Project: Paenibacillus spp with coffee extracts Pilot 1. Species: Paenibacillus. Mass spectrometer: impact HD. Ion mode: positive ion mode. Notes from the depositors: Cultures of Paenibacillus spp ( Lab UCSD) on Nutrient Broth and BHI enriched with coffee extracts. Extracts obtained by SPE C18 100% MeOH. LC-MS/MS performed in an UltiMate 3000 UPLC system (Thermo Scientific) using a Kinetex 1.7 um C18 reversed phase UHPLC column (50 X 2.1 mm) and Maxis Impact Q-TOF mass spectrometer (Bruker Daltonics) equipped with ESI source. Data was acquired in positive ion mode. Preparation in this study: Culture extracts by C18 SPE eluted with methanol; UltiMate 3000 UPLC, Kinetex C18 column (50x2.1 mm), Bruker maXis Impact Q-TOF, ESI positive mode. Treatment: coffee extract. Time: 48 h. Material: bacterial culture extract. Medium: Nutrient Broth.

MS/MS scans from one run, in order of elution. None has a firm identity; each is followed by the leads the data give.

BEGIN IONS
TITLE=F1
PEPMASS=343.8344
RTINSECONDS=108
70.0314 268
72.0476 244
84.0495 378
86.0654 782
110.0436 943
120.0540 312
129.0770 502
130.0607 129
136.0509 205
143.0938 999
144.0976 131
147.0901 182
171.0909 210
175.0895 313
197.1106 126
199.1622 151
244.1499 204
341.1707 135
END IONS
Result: Unassigned.

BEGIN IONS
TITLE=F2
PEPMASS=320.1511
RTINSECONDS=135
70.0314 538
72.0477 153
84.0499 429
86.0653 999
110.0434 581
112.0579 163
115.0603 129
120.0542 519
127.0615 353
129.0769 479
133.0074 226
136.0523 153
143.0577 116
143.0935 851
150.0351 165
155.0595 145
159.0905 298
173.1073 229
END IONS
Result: Low-mass fragments fit 173.1073 C11H13N2+.

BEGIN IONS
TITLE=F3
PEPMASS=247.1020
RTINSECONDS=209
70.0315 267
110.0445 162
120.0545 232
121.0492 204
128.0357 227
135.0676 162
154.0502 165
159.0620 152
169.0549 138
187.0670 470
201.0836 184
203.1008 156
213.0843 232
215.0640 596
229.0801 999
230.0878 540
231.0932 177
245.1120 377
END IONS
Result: Precursor loses C6H6 to 169.0549.

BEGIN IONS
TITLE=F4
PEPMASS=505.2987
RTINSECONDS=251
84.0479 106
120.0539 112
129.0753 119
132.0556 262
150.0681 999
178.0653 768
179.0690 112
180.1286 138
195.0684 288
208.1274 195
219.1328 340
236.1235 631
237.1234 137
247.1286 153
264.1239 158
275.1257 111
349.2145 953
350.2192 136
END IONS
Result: Low-mass fragments fit 132.0556 C7H6N3+.

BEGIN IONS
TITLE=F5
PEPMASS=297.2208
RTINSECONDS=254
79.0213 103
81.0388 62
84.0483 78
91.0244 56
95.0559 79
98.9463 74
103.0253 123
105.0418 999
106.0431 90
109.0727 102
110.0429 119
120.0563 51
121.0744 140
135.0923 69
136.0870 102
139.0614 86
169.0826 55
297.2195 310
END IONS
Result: Not annotated.

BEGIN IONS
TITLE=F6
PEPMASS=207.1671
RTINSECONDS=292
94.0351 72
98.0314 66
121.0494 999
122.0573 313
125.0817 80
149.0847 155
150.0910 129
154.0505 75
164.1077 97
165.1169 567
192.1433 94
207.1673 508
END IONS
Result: Not annotated.
